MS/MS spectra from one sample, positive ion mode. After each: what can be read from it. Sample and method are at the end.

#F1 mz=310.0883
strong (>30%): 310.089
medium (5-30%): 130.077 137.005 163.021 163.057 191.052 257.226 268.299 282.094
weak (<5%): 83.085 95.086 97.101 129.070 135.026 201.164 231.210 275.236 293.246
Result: Precursor loses CO to 282.094. Low-mass fragments fit 129.070 C10H9+, 97.101 C7H13+, 95.086 C7H11+, 83.085 C6H11+. RT = 5.5 min

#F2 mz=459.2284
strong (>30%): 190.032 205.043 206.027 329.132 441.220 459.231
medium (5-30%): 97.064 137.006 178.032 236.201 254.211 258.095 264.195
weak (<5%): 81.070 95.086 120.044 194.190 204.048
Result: Candidate ion formulas, none certain: C23H36N2NaO4S+ (score 0.12, explains 100%). RT = 5.5 min

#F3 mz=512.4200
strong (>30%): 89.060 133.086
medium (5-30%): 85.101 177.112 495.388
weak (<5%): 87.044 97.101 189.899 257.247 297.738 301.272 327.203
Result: Low-mass fragments fit 133.086 C6H13O3+, 89.060 C4H9O2+, 85.101 C6H13+. Possible markers: 133.086 (polyethylene glycol unit), 89.060 (polyethylene glycol unit). RT = 5.5 min

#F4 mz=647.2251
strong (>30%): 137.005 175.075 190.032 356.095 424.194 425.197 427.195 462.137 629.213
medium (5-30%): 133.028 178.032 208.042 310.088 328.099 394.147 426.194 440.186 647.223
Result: Candidate ion formulas, none certain: C31H39N2O11S+ (score 0.14, explains 97%). Precursor loses H2O to 629.213. RT = 5.5 min

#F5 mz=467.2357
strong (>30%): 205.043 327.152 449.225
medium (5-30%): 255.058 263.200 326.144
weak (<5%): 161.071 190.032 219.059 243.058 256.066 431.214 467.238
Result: Candidate ion formulas, none certain: C27H35N2O3S+ (score 0.77, explains 100%); C21H36N2NaO8+ (score 0.16, explains 100%). If right, neutral C27H34N2O3S, [M+H]+. If C27H35N2O3S+: fragment formulas: 449.225 C27H33N2O2S+, 327.152 C19H23N2OS+, 263.200 C17H27O2+, 255.058 C14H11N2OS+, 205.043 C10H9N2OS+. Precursor loses H2O to 449.225. RT = 5.5 min

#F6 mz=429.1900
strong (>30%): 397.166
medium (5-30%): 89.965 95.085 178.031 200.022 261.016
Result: Best ion formula, uncertain: C24H29O7+. Confidence 0.52. RT = 5.5 min.
Peak assignments: 397.166: C23H25O6+ (loss of CH4O); 95.085: C7H11+

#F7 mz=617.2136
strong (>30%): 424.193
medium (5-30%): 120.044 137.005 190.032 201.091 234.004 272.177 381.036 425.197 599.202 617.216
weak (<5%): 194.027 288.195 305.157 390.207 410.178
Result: Candidate ion formulas, none certain: C25H37N4O12S+ (score 0.09, explains 98%). Precursor loses H2O to 599.202. RT = 5.5 min

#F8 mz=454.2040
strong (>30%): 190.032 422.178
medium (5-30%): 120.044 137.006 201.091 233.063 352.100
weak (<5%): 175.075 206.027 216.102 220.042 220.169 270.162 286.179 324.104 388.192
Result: Candidate ion formulas, none certain: C26H32NO4S+ (score 0.70, explains 98%); C20H33NNaO9+ (score 0.09, explains 92%). If right, neutral C26H31NO4S, [M+H]+. If C26H32NO4S+: fragment formulas: 422.178 C25H28NO3S+, 352.100 C20H18NO3S+, 233.063 C13H13O2S+, 220.042 C11H10NO2S+, 216.102 C13H14NO2+, 201.091 C13H13O2+, 190.032 C10H8NOS+, 137.006 C7H5OS+, 120.044 C7H6NO+. Precursor loses CH4O to 422.178. RT = 5.5 min

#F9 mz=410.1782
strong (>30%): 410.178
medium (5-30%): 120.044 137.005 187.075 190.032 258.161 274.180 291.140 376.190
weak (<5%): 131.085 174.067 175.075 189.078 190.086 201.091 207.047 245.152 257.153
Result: C24H28NO3S+; most likely C24H27NO3S as [M+H]+. No structure assigned. Class: Benzopyrans. Confidence 0.83. RT = 5.5 min.
Peak assignments: 410.178: C24H28NO3S+ (precursor); 376.190: C24H26NO3+ (loss of H2S); 291.140: C17H23O2S+; 274.180: C17H24NO2+; 258.161: C17H22O2+•; 257.153: C17H21O2+; 245.152: C16H21O2+; 207.047: C11H11O2S+; 201.091: C13H13O2+; 190.086: C11H12NO2+; 190.032: C10H8NOS+; 187.075: C12H11O2+; 175.075: C11H11O2+; 174.067: C11H10O2+•; 137.005: C7H5OS+; 131.085: C10H11+; 120.044: C7H6NO+

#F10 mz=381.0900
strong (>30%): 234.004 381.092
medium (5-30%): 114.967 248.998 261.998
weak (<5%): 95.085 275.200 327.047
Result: Candidate ion formulas, none certain: C14H18N2NaO9+ (score 0.13, explains 82%). RT = 5.6 min

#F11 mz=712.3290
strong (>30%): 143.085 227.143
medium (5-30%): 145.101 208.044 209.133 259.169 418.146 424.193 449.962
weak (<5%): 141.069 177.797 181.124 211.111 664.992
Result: Candidate ion formulas, none certain: C36H51NNaO12+ (score 0.10, explains 83%). Low-mass fragments fit 145.101 C11H13+, 143.085 C11H11+. RT = 5.6 min

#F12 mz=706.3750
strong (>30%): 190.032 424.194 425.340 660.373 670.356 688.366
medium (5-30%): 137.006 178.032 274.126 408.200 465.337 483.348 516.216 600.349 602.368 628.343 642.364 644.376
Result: Candidate ion formulas, none certain: C35H57NNaO12+ (score 0.20, explains 96%). Precursor loses H2O to 688.366, 2 H2O to 670.356. RT = 5.6 min

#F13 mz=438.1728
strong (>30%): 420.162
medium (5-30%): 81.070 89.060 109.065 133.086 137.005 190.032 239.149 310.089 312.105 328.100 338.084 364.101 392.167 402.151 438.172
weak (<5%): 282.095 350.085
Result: C25H28NO4S+; most likely C25H27NO4S as [M+H]+. No structure assigned. Confidence 0.82. RT = 5.6 min.
Peak assignments: 438.172: C25H28NO4S+ (precursor); 420.162: C25H26NO3S+ (loss of H2O); 402.151: C25H24NO2S+ (loss of 2 H2O); 392.167: C24H26NO2S+ (loss of CH2O2); 364.101: C21H18NO3S+ (loss of C4H10O); 338.084: C19H16NO3S+; 328.100: C18H18NO3S+; 312.105: C18H18NO2S+; 310.089: C18H16NO2S+; 282.095: C17H16NOS+; 190.032: C10H8NOS+; 137.005: C7H5OS+; 109.065: C7H9O+; 81.070: C6H9+

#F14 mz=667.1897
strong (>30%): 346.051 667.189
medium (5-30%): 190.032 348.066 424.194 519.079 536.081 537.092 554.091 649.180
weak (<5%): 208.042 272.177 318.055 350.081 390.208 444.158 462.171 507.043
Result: Candidate ion formulas, none certain: C40H31N2O6S+ (score 0.31, explains 97%). Precursor loses H2O to 649.180. RT = 5.6 min

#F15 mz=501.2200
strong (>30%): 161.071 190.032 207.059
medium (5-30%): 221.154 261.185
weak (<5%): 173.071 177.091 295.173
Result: Candidate ion formulas, none certain: C30H33N2O3S+ (score 0.22, explains 100%). RT = 5.6 min

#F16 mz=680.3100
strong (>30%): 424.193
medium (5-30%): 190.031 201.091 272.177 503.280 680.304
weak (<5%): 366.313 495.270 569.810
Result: Candidate ion formulas, none certain: C34H50NO11S+ (score 0.39, explains 94%). RT = 5.6 min

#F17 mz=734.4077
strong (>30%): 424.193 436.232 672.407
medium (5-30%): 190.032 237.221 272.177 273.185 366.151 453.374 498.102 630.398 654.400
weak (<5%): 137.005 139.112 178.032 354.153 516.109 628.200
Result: Candidate ion formulas, none certain: C37H61NNaO12+ (score 0.09, explains 88%). RT = 5.6 min

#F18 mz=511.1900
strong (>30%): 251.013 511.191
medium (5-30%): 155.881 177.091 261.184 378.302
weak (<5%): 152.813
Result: Candidate ion formulas, none certain: C35H27O4+ (score 0.29, explains 69%). RT = 5.7 min

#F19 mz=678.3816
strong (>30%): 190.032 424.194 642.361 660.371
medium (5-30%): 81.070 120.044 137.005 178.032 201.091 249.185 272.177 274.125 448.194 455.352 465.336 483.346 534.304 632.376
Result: Candidate ion formulas, none certain: C40H56NO6S+ (score 0.10, explains 100%). Precursor loses H2O to 660.371, 2 H2O to 642.361, CH2O2 to 632.376. Low-mass fragments fit 81.070 C6H9+. RT = 5.7 min

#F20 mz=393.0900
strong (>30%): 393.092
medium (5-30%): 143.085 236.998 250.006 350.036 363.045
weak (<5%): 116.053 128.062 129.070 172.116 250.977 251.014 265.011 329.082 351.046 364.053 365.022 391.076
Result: Low-mass fragments fit 143.085 C11H11+, 129.070 C10H9+. RT = 5.7 min

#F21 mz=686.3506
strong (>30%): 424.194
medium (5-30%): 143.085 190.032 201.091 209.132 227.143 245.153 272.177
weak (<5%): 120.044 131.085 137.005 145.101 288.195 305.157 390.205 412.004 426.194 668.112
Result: Candidate ion formulas, none certain: C35H53NNaO11+ (score 0.14, explains 90%). Low-mass fragments fit 143.085 C11H11+. RT = 5.7 min

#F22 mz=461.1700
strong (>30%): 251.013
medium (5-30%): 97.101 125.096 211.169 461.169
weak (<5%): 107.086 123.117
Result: Candidate ion formulas, none certain: C26H25N2O6+ (score 0.30, explains 93%). Low-mass fragments fit 125.096 C8H13O+, 97.101 C7H13+. RT = 5.7 min

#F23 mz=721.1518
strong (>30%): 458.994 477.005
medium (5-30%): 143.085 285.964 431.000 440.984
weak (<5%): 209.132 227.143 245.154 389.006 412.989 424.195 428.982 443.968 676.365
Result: Candidate ion formulas, none certain: C22H33N4O23+ (score 0.17, explains 94%). Low-mass fragments fit 143.085 C11H11+. RT = 5.8 min

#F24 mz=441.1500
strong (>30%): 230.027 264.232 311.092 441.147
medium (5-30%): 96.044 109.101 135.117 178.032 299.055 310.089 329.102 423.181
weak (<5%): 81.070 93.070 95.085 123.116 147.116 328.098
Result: Low-mass fragments fit 135.117 C10H15+, 109.101 C8H13+, 96.044 C5H6NO+. RT = 5.8 min

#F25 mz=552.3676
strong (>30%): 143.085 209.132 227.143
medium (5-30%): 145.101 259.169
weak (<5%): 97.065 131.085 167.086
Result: Candidate ion formulas, none certain: C34H50NO5+ (score 0.79, explains 98%); C27H55NO8P+ (score 0.16, explains 98%). If C34H50NO5+: main product ions: 259.169 C17H23O2+, 227.143 C16H19O+, 209.132 C16H17+, 145.101 C11H13+, 143.085 C11H11+, 131.085 C10H11+. RT = 5.8 min

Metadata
Species: Pseudomonas
MS platform: Q Exactive
Fraction: 12
Title: Fractions Pseudomonas
